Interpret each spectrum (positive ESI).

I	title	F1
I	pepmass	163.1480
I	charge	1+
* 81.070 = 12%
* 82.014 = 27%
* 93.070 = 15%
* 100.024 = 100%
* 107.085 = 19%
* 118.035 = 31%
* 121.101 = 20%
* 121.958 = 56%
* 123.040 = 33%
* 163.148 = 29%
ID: Ion formula C12H19+; adduct and structure open. A better scan would help confirm this. Much of the strong signal is not assigned to this ion. Retention 413 s.

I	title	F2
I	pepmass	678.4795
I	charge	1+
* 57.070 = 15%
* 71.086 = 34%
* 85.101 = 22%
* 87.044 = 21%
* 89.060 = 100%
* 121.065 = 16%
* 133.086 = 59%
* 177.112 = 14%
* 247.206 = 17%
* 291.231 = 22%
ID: Tentatively CC(C)CCCCCCc1ccc(OCCOCCOCCOCCOCCOCCOCCOCCOCCOCCO)cc1 or a related isomer (C35H64O11, [M+NH4]+). Class: Phenol ethers. Retention 413 s.
Peak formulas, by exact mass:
- 57.070 = C4H9+
- 71.086 = C5H11+
- 85.101 = C6H13+
- 87.044 = C4H7O2+
- 89.060 = C4H9O2+
- 121.065 = C8H9O+
- 133.086 = C6H13O3+
- 177.112 = C8H17O4+
- 247.206 = C17H27O+
- 291.231 = C19H31O2+
Structure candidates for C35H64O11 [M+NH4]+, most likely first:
- CCCCCCCCCc1ccc(OCCOCCOCCOCCOCCOCCOCCOCCOCCOCCO)cc1 0.29
- CCCCCCC(C)(C)c1ccc(OCCOCCOCCOCCOCCOCCOCCOCCOCCOCCO)cc1 0.14
- CC(C)C(C)CC(C)(C)c1ccc(OCCOCCOCCOCCOCCOCCOCCOCCOCCOCCO)cc1 0.06
- CC(C)CCCCCCc1ccc(OCCOCCOCCOCCOCCOCCOCCOCCOCCOCCO)cc1 0.03
- something else 0.48

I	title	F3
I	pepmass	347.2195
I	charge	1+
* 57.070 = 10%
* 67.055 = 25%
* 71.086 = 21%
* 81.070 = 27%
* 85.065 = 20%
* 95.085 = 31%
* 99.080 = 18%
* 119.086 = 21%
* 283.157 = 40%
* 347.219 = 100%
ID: Tentative composition C19H32NaO4+. Another ion of the same compound would help confirm this. Retention 413 s.
Peak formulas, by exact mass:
- 57.070 = C4H9+
- 67.055 = C5H7+
- 71.086 = C5H11+
- 81.070 = C6H9+
- 85.065 = C5H9O+
- 95.085 = C7H11+
- 99.080 = C6H11O+
- 119.086 = C9H11+
- 347.219 = C19H32NaO4+ precursor

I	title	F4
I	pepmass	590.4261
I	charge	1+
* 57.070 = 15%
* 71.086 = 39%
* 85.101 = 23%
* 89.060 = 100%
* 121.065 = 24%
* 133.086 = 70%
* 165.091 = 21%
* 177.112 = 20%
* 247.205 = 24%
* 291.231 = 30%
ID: Tentatively CCCCCCCCCc1ccc(OCCOCCOCCOCCOCCOCCOCCOCCO)cc1 or a related isomer (C31H56O9, [M+NH4]+). Class: Phenol ethers. Retention 415 s.
Peak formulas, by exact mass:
- 57.070 = C4H9+
- 71.086 = C5H11+
- 85.101 = C6H13+
- 121.065 = C8H9O+
- 165.091 = C10H13O2+
- 247.205 = C17H27O+
- 291.231 = C19H31O2+
Structure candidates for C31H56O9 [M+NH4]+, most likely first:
- CCCCCCCCCc1ccc(OCCOCCOCCOCCOCCOCCOCCOCCO)cc1 0.30
- CCCCCCC(C)(C)c1ccc(OCCOCCOCCOCCOCCOCCOCCOCCO)cc1 0.20
- something else 0.50

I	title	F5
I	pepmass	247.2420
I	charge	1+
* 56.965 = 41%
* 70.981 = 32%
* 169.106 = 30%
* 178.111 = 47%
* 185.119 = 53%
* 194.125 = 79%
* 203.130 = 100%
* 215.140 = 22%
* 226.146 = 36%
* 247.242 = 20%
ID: Ion formula C18H31+; adduct and structure open. A better scan would help confirm this. Much of the strong signal is not assigned to this ion. Retention 416 s.

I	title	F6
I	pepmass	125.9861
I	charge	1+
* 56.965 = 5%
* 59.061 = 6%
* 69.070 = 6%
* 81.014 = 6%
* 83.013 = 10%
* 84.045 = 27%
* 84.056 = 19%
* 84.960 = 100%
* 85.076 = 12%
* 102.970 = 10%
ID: Likely inorganic or metal-containing ion. A better scan would help confirm this. Retention 418 s.

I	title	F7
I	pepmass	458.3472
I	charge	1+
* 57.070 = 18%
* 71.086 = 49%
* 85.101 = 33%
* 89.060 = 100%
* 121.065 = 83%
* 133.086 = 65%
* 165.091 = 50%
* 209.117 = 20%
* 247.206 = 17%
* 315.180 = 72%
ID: Tentatively CCCCCCCCCc1ccc(OCCOCCOCCOCCOCCO)cc1 or a related isomer (C25H44O6, [M+NH4]+). Class: Benzene and substituted derivatives. Retention 418 s.
Peak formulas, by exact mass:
- 57.070 = C4H9+
- 71.086 = C5H11+
- 85.101 = C6H13+
- 121.065 = C8H9O+
- 165.091 = C10H13O2+
- 209.117 = C12H17O3+
- 247.206 = C17H27O+
- 315.180 = C16H27O6+
Structure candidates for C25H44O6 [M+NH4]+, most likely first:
- CCCCCCC(C)(C)c1ccc(OCCOCCOCCOCCOCCO)cc1 0.28
- CCCCCCCCCc1ccc(OCCOCCOCCOCCOCCO)cc1 0.14
- something else 0.58

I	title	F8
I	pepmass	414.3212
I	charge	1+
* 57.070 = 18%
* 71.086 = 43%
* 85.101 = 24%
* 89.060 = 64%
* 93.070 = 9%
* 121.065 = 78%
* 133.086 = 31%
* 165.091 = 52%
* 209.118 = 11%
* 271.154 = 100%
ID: Tentatively nonoxynol 4, CCCCCCCCCc1ccc(OCCOCCOCCOCCO)cc1 or a related isomer (C23H40O5, [M+NH4]+). Retention 419 s.
Peak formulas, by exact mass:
- 57.070 = C4H9+
- 71.086 = C5H11+
- 85.101 = C6H13+
- 93.070 = C7H9+
- 121.065 = C8H9O+
- 165.091 = C10H13O2+
- 209.118 = C12H17O3+
- 271.154 = C14H23O5+
Structure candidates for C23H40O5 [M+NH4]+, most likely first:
- CCCCCCC(C)(C)c1ccc(OCCOCCOCCOCCO)cc1 0.30
- nonoxynol 4, CCCCCCCCCc1ccc(OCCOCCOCCOCCO)cc1 0.19
- something else 0.51

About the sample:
Organism: Mus musculus
Instrument: Q Exactive
This injection: strain: C57BL/6N; treatment: sleep deprivation; method: C18 reverse phase, positive mode, Q Exactive; extract: methanol-water (4:1); material: serum
Study: ONR Primary - plasma
Repository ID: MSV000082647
